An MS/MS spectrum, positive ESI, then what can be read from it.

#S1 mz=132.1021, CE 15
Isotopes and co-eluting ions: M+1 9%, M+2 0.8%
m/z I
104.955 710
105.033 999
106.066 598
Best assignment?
Best ion formula, uncertain: C6H14NO2+. Much of the strong signal is not assigned to this ion. It comes off at 2.3 min.

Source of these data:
MS platform: Waters SYNAPT G2-S
